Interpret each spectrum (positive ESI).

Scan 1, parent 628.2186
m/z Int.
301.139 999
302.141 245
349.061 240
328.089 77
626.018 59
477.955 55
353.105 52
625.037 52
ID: Candidate ion formulas, none certain: C28H38NO15+, score 0.15. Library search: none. It comes off at 106 s.

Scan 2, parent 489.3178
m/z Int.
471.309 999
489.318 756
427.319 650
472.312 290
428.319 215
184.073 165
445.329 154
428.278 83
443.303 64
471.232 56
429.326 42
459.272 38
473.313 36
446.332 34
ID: Losses from the precursor: H2O to 471.309, CO2 to 445.329. Fragment formulas: 471.309 C27H44NaO5+, 445.329 C26H46NaO4+, 427.319 C26H44NaO3+. Likely formula C27H46O6 ([M+Na]+, ion C27H46NaO6+). Class: Steroids and steroid derivatives. Estimated probability 0.95. It comes off at 314 s.
Possible structures for C27H46O6 [M+Na]+ (probability): 0.07 CC(CCC(O)C(C)C(=O)O)C1CCC2C3C(O)CC4CC(O)CCC4(C)C3CC(O)C12C; 0.05 CC(CCCC(C)(O)C(=O)O)C1CCC2C3C(O)CC4CC(O)CCC4(C)C3CC(O)C12C; 0.88 something else

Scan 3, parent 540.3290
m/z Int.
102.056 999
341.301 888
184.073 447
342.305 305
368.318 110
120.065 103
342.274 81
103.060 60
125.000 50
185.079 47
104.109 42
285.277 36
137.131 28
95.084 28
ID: Peaks explained: 341.301 C21H41O3+, 184.073 C5H15NO4P+, 102.056 C4H8NO2+. Likely formula C25H50NO9P ([M+H]+, ion C25H51NO9P+). Class: Glycerophospholipids. Estimated probability 0.94. It comes off at 393 s.
Possible structures for C25H50NO9P [M+H]+ (probability): 0.10 CCCCCCCCCCCCCCCCCC(=O)OCC(O)COP(=O)(O)OCC(N)C(=O)OC; 0.04 CCCCCCCCCCCCCCCCCC(=O)OCC(O)COP(=O)(O)OCC(NC)C(=O)O; 0.04 CCCCCCCCCCCCCCCCCC(=O)OCC(O)COP(=O)(O)OC(C)C(N)C(=O)O; 0.82 something else

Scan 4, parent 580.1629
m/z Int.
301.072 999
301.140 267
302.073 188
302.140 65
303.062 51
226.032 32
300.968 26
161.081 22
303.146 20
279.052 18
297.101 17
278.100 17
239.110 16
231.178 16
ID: Candidate ion formulas, none certain: C26H30NO14+, score 0.48. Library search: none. It comes off at 155 s.

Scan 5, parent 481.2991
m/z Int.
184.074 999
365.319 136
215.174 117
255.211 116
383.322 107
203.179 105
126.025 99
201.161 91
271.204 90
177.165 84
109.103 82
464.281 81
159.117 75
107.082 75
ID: Losses from the precursor: H3PO4 to 383.322. Fragments with one fitting formula: 109.103 C8H13+. No formula scored well. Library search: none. It comes off at 323 s.

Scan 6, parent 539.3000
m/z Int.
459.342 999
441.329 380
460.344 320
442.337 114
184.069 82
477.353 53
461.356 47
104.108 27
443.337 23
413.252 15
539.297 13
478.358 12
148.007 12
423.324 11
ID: Assigned ions: 459.342 C27H48NaO4+, 441.329 C27H46NaO3+. Likely formula C27H48O7S ([M+Na]+, ion C27H48NaO7S+). Estimated probability 0.87. It comes off at 329 s.

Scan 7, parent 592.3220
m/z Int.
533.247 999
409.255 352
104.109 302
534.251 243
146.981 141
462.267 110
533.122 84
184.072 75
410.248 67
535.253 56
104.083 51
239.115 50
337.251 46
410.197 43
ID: Losses from the precursor: C3H9N to 533.247. A weak lead: LPC 18:1;O3, C26H52NO10P, [M+Na]+. Another ion of the same compound would help confirm this. Estimated probability 0.62. It comes off at 232 s.

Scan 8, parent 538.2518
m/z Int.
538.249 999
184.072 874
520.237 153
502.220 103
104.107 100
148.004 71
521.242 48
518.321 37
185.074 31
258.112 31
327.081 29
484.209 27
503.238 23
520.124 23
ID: Fragments with one fitting formula: 104.107 C5H14NO+. Candidate ion formulas, none certain: C30H34F2N3O4+, score 0.14. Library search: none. It comes off at 287 s.

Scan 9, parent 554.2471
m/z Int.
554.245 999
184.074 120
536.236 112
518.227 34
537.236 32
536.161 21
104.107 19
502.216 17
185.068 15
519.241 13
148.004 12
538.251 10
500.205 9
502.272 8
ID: Losses from the precursor: H2O to 536.236, 2 H2O to 518.227. Candidate ion formulas, none certain: C27H42NO7P2+, score 0.76; C23H40NO14+, score 0.22. If right, neutral C27H41NO7P2, [M+H]+. Assuming C27H42NO7P2+: peaks explained: 536.236 C27H40NO6P2+, 502.216 C23H38NO7P2+, 500.205 C27H36NO4P2+, 104.107 C5H14NO+. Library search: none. It comes off at 256 s.

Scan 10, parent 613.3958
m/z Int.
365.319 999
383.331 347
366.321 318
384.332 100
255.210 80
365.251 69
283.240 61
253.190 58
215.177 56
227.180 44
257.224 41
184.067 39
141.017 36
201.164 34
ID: Fragments: 383.331 C27H43O+, 365.251 C18H37O7+, 255.210 C19H27+. Likely formula C33H56O10 ([M+H]+, ion C33H57O10+). Some main peaks are unassigned, so the spectrum may be mixed. It comes off at 303 s.

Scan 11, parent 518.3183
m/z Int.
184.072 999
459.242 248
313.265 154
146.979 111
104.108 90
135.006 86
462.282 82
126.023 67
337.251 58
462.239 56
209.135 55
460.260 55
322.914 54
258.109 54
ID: Assigned ions: 184.072 C5H15NO4P+, 104.108 C5H14NO+. Tentative composition C26H49NO7P+. Class: Glycerophospholipids. Estimated probability 0.56. It comes off at 399 s.

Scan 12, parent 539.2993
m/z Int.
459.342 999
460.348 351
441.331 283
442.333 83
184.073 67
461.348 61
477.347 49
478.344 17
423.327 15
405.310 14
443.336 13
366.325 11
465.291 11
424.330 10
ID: Main product ions: 459.342 C27H48NaO4+, 441.331 C27H46NaO3+. Likely formula C27H48O7S ([M+Na]+, ion C27H48NaO7S+). Class: Steroids and steroid derivatives. Estimated probability 0.87. It comes off at 328 s.

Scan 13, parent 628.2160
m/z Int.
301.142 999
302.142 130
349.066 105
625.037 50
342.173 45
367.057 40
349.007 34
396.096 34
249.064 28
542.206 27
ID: Candidate ion formulas, none certain: C35H34NO10+, score 0.10. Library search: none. It comes off at 113 s.

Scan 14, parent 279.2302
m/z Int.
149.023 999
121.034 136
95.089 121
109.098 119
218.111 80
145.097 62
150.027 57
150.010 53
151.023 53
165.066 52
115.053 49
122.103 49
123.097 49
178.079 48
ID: Composition C18H31O2+; not identified further. A better scan would help confirm this. Some main peaks are unassigned, so the spectrum may be mixed. It comes off at 419 s.

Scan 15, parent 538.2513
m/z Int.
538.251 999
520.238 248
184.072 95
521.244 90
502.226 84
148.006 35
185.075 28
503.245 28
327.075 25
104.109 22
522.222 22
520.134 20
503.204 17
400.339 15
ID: Losses from the precursor: H2O to 520.238. Candidate ion formulas, none certain: C27H35F3N3O5+, score 0.11. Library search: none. It comes off at 285 s.

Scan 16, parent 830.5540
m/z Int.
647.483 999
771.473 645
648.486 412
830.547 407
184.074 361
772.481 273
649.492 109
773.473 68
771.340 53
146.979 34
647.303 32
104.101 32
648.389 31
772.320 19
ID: Peaks explained: 772.481 C38H72NNaO11P+, 771.473 C39H73NaO11P+. Likely the lipid PC 34:1;O3 (C42H82NO11P, [M+Na]+). Estimated probability 0.80. It comes off at 404 s.

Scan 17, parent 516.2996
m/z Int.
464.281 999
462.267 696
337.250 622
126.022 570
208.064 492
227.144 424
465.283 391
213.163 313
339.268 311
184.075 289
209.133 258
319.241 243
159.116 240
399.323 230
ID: Losses from the precursor: 3 H2O to 462.267. Peaks explained: 462.267 C26H40NO4S+, 337.250 C24H33O+, 213.163 C16H21+, 208.064 C7H14NO4S+, 184.075 C12H10NO+, 126.022 C2H8NO3S+. Composition C26H46NO7S+; not identified further. Class: Steroids and steroid derivatives. Estimated probability 0.98. It comes off at 292 s.

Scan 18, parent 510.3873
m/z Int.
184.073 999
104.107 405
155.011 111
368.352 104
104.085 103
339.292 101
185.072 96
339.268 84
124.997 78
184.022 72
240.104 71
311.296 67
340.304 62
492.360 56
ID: Assigned ions: 368.352 C23H46NO2+, 339.268 C17H40O4P+, 311.296 C20H39O2+, 184.073 C5H15NO4P+, 104.107 C5H14NO+. A weak lead: LPC O-18:0, C26H56NO6P, [M+H]+. Estimated probability 0.55. It comes off at 399 s.

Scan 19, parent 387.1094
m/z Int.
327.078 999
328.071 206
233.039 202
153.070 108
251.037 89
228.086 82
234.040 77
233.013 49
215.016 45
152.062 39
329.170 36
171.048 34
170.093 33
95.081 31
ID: Candidate ion formulas, none certain: C18H19N4O4S+, score 0.16. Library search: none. It comes off at 126 s.

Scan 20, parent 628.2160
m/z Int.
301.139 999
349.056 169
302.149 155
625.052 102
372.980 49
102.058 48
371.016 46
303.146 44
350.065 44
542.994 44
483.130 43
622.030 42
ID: Candidate ion formulas, none certain: C35H34NO10+, score 0.13. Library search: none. It comes off at 108 s.

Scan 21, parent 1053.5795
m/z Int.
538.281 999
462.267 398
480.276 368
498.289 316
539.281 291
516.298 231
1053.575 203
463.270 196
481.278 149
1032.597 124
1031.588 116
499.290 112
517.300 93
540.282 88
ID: Composition C52H90N2NaO14S2+; not identified further. Class: Steroids and steroid derivatives. Estimated probability 1.00. It comes off at 258 s.

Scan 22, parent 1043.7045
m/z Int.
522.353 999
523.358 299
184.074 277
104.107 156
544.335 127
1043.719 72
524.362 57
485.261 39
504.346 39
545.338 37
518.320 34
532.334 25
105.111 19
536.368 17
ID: Composition C52H105N2O14P2+; not identified further. Some main peaks are unassigned, so the spectrum may be mixed. It comes off at 365 s.

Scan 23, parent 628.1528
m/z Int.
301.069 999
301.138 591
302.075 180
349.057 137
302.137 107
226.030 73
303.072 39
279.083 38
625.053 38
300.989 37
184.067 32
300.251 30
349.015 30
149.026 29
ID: Candidate ion formulas, none certain: C23H36NO15P2+, score 0.16. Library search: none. It comes off at 157 s.

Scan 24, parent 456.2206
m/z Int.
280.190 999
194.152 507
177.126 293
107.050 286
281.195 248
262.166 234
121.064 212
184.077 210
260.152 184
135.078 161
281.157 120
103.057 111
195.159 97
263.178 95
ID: Losses from the precursor: C6H8O6 to 280.190. Likely formula C22H33NO9 ([M+H]+, ion C22H34NO9+). A better scan would help confirm this. Estimated probability 0.89. It comes off at 207 s.

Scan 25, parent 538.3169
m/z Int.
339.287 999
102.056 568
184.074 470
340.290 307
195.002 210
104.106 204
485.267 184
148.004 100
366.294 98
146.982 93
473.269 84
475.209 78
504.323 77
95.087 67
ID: Fragments with one fitting formula: 104.106 C5H14NO+, 102.056 C4H8NO2+, 95.087 C7H11+. No formula scored well. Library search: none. It comes off at 368 s.

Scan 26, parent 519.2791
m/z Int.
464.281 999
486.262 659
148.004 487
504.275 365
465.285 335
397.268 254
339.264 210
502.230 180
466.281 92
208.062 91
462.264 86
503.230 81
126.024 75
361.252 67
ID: Tentative composition C27H44NaO6S+. Another ion of the same compound would help confirm this. Some main peaks are unassigned, so the spectrum may be mixed. It comes off at 283 s.

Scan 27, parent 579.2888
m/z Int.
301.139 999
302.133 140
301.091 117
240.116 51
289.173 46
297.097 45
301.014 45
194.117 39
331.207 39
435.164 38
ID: Tentative composition C32H44NaO8+. A better scan would help confirm this. Estimated probability 0.88. It comes off at 145 s.

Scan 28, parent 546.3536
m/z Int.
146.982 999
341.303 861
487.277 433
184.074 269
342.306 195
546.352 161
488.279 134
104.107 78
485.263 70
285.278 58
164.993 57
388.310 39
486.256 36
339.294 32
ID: Losses from the precursor: C3H9N to 487.277. Main product ions: 487.277 C23H45NaO7P+, 341.303 C21H41O3+, 146.982 C2H5NaO4P+. Likely the lipid LPC 18:0 (C26H54NO7P, [M+Na]+). Estimated probability 0.76. It comes off at 378 s.

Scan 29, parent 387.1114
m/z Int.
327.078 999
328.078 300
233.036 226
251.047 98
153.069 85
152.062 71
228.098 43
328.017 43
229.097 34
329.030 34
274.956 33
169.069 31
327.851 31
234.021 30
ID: Candidate ion formulas, none certain: C18H19N4O4S+, score 0.20. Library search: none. It comes off at 121 s.

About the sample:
Source given for the study: animalia
Acquired on: maXis
Preparation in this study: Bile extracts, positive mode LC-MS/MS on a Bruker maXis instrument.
Method: positive mode LC-MS/MS, maXis
Material: bile
Title: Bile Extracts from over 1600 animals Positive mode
